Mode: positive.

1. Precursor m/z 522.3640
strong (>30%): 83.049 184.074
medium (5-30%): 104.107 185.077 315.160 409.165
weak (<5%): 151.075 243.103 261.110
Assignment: The ion is C26H53NO7P+. A better scan would help confirm this. Confidence 0.98. Elutes at 17.2 min.

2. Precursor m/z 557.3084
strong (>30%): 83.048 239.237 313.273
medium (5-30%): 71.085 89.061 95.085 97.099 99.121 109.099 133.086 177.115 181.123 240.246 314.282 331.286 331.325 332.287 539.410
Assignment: Tentative composition C23H41N8O8+. This spectrum alone may not be enough to confirm it. Confidence 0.68. Elutes at 18.2 min.
Structure candidates for C23H40N8O8 [M+H]+, most likely first: 0.10 CC(NC(=O)CNC(=O)C1CCCN1C(=O)C(CCC(N)=O)NC(=O)CN)C(=O)NC(CCCCN)C(=O)O (in silico); 0.90 not listed

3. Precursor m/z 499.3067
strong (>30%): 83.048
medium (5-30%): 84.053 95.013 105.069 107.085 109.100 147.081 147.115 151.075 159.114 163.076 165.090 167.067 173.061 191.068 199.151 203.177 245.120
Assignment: Low-mass fragments fit 107.085 C8H11+, 95.013 C5H3O2+. No formula scored well. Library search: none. Elutes at 18.1 min.

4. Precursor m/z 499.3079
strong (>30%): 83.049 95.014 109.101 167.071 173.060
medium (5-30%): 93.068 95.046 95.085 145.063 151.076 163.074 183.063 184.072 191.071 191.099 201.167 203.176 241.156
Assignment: Peaks explained: 173.060 C11H9O2+, 167.071 C9H11O3+, 109.101 C8H13+, 95.085 C7H11+, 95.014 C5H3O2+, 83.049 C5H7O+. Tentative composition C30H43O6+. Confidence 0.53. Elutes at 18.1 min.

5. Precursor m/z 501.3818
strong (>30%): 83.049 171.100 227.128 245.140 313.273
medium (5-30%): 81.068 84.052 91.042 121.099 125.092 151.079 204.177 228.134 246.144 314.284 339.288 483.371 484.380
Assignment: Mass differences fit H2O to 483.371. The ion is C28H53O7+. A better scan would help confirm this. Confidence 0.98. Elutes at 17.2 min.

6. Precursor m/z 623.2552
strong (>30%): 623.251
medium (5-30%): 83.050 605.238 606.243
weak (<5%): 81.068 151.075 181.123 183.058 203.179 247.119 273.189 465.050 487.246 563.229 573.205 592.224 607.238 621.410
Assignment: Mass differences fit H2O to 605.238, C2H4O2 to 563.229. Low-mass fragments fit 83.050 C5H7O+. No formula scored well. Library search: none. Elutes at 17.9 min.

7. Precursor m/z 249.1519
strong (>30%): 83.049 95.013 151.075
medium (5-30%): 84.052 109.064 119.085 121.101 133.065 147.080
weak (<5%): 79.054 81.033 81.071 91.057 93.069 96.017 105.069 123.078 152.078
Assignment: Fragment formulas: 151.075 C9H11O2+, 147.080 C10H11O+, 95.013 C5H3O2+, 83.049 C5H7O+. Ion C15H21O3+, likely [M+H]+ of C15H20O3; structure open. Confidence 0.86. Elutes at 18.1 min.
Structure candidates for C15H20O3 [M+H]+, most likely first: 0.15 Dehydrongaione, CC(C)=CC(=O)CC1(C)CCC(c2ccoc2)O1; 0.15 1-(furan-3-yl)-4,8-dimethylnon-7-ene-1,6-dione, CC(C)=CC(=O)CC(C)CCC(=O)c1ccoc1; 0.05 CC(C)=CC(=O)C1C(C)CCC1(O)c1ccoc1; 0.65 not listed

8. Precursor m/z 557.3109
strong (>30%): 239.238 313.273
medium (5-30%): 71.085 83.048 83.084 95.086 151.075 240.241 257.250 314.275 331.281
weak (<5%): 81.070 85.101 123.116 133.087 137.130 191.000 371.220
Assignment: Low-mass fragments fit 95.086 C7H11+, 83.084 C6H11+, 71.085 C5H11+. No formula scored well. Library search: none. Elutes at 18.3 min.

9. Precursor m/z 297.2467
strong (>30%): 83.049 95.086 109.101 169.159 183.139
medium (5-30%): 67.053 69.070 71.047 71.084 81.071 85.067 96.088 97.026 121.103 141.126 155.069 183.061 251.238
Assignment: Mass differences fit CH2O2 to 251.238. Main product ions: 183.139 C11H19O2+, 83.049 C5H7O+. Tentative composition C18H33O3+. Confidence 0.90. Elutes at 17.2 min.

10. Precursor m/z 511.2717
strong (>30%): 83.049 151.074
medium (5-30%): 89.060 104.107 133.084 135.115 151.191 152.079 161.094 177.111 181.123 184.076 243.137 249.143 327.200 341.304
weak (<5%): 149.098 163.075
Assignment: Low-mass fragments fit 104.107 C5H14NO+, 89.060 C4H9O2+. Often a marker: 104.107 (choline); isomers are possible. No formula scored well. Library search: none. Elutes at 17.8 min.

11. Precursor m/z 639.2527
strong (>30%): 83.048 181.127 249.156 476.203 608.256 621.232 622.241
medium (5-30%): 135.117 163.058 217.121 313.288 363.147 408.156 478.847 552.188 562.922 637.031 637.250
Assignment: Low-mass fragments fit 135.117 C10H15+. No formula scored well. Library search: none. Elutes at 18.0 min.

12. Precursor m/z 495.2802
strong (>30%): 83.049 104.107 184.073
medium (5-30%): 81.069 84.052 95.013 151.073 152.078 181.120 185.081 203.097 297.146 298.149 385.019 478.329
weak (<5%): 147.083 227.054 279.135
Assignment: Low-mass fragments fit 104.107 C5H14NO+, 95.013 C5H3O2+. Often a marker: 104.107 (choline); isomers are possible. No formula scored well. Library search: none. Elutes at 17.5 min.

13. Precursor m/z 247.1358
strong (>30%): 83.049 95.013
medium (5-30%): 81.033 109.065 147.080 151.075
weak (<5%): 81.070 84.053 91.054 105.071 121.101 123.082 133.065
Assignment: Tentative formulas, best first: C15H19O3+ (88% of fragment height). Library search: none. Elutes at 17.1 min.

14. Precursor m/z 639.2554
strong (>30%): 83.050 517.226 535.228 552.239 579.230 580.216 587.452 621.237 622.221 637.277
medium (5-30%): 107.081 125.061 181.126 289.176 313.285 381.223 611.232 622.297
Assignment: Mass differences fit NH3 to 622.221, H2O to 621.237, C2H4O2 to 579.230. Low-mass fragments fit 125.061 C7H9O2+, 83.050 C5H7O+. No formula scored well. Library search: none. Elutes at 18.2 min.

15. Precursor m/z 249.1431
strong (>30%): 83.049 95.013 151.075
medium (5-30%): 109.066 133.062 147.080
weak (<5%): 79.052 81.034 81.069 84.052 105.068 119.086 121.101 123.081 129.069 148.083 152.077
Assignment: No formula scored well. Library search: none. Elutes at 17.7 min.

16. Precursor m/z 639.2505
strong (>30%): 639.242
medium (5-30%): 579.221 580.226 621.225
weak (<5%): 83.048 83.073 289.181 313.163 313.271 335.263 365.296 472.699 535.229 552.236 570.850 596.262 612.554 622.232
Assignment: Mass differences fit C2H4O2 to 579.221. No formula scored well. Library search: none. Elutes at 18.2 min.

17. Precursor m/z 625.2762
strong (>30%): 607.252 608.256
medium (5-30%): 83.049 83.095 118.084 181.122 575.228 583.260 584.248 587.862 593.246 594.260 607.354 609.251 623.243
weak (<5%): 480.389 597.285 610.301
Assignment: Mass differences fit CH4O to 593.246. Low-mass fragments fit 118.084 C5H12NO2+. No formula scored well. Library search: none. Elutes at 16.9 min.

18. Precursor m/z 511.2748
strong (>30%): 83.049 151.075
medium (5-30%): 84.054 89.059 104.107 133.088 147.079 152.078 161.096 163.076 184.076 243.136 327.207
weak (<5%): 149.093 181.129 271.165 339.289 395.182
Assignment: Low-mass fragments fit 104.107 C5H14NO+, 89.059 C4H9O2+. No formula scored well. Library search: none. Elutes at 17.9 min.

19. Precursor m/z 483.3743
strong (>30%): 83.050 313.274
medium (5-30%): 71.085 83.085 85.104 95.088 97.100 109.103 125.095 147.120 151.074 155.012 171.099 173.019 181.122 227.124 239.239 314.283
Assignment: Tentative composition C28H51O6+. Another ion of the same compound would help confirm this. Confidence 0.56. Elutes at 17.2 min.

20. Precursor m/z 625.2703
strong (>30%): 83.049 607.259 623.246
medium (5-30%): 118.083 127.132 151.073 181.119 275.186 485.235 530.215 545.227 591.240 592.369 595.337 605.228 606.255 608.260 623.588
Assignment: Tentative formulas, best first: C35H37N4O7+ (62% of fragment height); C34H42ClN2O7+ (62% of fragment height). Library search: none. Elutes at 18.0 min.

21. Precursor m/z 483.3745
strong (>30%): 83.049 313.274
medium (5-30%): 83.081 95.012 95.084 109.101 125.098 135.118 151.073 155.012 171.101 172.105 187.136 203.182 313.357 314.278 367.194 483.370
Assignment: Low-mass fragments fit 135.118 C10H15+, 109.101 C8H13+. No formula scored well. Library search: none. Elutes at 17.3 min.

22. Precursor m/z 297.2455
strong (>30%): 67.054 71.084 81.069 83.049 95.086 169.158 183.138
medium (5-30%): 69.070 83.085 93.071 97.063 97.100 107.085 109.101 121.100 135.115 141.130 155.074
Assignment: Peaks explained: 183.138 C11H19O2+, 83.049 C5H7O+. Tentative composition C18H33O3+. Confidence 0.84. Elutes at 17.3 min.

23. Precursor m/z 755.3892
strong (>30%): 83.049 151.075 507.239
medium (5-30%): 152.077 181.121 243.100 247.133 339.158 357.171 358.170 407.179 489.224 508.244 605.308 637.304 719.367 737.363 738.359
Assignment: Tentative formulas, best first: C39H55N4O11+ (90% of fragment height). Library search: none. Elutes at 17.1 min.

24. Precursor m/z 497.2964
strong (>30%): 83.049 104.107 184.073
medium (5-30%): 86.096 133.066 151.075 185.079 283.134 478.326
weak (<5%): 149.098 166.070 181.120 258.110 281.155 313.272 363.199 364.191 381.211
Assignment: Low-mass fragments fit 104.107 C5H14NO+, 86.096 C5H12N+. Often a marker: 104.107 (choline); isomers are possible. No formula scored well. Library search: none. Elutes at 17.1 min.

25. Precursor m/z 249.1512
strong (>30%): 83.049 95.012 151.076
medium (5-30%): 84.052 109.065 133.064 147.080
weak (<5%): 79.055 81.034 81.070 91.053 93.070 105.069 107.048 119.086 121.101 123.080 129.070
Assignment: Fragment formulas: 151.076 C9H11O2+, 147.080 C10H11O+, 95.012 C5H3O2+, 83.049 C5H7O+. Ion C15H21O3+, likely [M+H]+ of C15H20O3; structure open. Confidence 0.86. Elutes at 17.6 min.
Structure candidates for C15H20O3 [M+H]+, most likely first: 0.15 Dehydrongaione, CC(C)=CC(=O)CC1(C)CCC(c2ccoc2)O1; 0.15 1-(furan-3-yl)-4,8-dimethylnon-7-ene-1,6-dione, CC(C)=CC(=O)CC(C)CCC(=O)c1ccoc1; 0.05 CC(C)=CC(=O)C1C(C)CCC1(O)c1ccoc1; 0.65 not listed

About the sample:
Listed for the study as a whole: Myoporeae, Eremophila, Bontia daphnoides, Myoporum
Acquired on: micrOTOF-Q II
Preparation in this study: Leaf material extracted (weight normalised), 50% acetonitrile extract, LC-MS/MS on micrOTOF-Q II, used for feature-based molecular networking.
Sample metadata: material: leaf extract
Title: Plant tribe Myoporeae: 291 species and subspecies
